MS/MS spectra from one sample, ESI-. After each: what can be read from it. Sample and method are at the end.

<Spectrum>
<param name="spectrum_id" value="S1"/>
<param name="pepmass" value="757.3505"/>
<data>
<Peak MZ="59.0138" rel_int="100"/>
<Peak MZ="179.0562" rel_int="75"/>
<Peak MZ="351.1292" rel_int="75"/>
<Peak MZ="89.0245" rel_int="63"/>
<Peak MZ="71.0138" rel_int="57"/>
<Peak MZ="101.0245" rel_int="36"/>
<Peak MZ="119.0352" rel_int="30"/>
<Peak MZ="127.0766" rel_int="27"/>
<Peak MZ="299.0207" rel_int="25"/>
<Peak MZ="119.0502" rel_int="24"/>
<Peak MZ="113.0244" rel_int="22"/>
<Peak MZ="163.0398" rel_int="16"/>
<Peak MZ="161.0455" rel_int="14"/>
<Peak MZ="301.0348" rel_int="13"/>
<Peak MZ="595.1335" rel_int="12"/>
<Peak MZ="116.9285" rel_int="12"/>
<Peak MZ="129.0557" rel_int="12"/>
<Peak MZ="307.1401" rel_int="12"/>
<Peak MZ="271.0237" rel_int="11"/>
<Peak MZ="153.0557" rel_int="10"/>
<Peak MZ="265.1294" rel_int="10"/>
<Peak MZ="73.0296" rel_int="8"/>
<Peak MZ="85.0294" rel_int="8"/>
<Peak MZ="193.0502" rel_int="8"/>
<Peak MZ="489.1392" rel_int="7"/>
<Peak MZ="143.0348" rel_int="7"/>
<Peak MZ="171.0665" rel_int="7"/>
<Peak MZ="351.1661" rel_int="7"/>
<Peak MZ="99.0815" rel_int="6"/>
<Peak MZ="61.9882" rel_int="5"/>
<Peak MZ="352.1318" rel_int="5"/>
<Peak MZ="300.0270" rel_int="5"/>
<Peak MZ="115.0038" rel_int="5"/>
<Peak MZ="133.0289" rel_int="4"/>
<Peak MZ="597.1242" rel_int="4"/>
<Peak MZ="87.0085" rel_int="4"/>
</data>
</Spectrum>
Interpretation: Fragments with one fitting formula: 153.0557 C8H9O3-, 129.0557 C6H9O3-, 127.0766 C7H11O2-, 119.0502 C8H7O-, 119.0352 C4H7O4-, 113.0244 C5H5O3-, 101.0245 C4H5O3-, 99.0815 C6H11O-, 89.0245 C3H5O3-, 85.0294 C4H5O2-, 73.0296 C3H5O2-, 71.0138 C3H3O2-, 59.0138 C2H3O2-. Often a marker: 113.0244 (hexuronic acid or hexose fragment), 89.0245 (lactate); isomers are possible. CE 27.5.

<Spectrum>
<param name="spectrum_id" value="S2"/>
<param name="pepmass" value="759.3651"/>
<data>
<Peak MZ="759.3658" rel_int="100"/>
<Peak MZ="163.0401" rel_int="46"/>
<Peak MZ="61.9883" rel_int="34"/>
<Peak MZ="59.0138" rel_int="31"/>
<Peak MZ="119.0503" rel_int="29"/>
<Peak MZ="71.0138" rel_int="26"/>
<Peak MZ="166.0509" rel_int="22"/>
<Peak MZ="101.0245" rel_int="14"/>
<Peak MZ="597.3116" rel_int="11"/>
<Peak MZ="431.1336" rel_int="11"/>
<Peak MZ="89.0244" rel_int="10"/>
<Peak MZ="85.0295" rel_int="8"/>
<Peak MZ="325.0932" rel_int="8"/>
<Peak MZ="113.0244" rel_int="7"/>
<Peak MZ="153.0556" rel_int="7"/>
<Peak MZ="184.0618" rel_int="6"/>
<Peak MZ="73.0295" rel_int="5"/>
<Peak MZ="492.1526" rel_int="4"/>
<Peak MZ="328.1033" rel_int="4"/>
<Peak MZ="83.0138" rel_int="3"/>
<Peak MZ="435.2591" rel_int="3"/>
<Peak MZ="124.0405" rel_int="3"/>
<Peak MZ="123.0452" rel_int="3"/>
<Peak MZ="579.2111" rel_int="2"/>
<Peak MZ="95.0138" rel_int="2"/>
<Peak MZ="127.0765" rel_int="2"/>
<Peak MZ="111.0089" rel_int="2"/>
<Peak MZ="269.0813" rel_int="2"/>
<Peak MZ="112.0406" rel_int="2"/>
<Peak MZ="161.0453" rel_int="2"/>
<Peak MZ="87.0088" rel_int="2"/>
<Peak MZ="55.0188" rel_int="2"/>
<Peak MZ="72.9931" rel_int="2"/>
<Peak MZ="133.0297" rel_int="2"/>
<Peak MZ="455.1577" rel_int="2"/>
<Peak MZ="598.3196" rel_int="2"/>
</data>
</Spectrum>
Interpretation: Fragments with one fitting formula: 124.0405 C6H6NO2-, 123.0452 C7H7O2-, 119.0503 C8H7O-, 113.0244 C5H5O3-, 101.0245 C4H5O3-, 89.0244 C3H5O3-, 85.0295 C4H5O2-, 83.0138 C4H3O2-, 73.0295 C3H5O2-, 71.0138 C3H3O2-, 59.0138 C2H3O2-. Often a marker: 113.0244 (hexuronic acid or hexose fragment), 89.0244 (lactate); isomers are possible. CE 27.5.

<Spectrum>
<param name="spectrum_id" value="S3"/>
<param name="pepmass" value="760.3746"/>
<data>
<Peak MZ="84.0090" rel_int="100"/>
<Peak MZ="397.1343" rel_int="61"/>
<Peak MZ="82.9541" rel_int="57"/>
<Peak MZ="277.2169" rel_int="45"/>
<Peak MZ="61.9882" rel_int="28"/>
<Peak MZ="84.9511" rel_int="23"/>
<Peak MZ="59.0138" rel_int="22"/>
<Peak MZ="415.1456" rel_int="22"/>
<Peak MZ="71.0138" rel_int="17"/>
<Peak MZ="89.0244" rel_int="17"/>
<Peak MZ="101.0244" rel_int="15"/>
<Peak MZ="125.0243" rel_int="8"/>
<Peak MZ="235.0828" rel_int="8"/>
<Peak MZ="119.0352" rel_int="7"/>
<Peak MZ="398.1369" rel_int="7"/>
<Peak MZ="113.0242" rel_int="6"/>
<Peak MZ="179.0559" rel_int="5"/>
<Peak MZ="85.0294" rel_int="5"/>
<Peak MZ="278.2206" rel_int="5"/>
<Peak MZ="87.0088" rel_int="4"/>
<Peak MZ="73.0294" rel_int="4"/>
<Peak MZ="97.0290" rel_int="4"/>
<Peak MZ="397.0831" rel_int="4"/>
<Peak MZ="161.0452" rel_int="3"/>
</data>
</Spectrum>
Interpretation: Fragments with one fitting formula: 125.0243 C6H5O3-, 119.0352 C4H7O4-, 101.0244 C4H5O3-, 89.0244 C3H5O3-, 84.0090 C3H2NO2-, 71.0138 C3H3O2-, 59.0138 C2H3O2-. Often a marker: 89.0244 (lactate); isomers are possible. CE 27.5.

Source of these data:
Species named by the depositors: Bletilla striata
MS platform: Q Exactive
Study: Reference metabolome of Bletilla striata, several tissues, redundant spectra removed
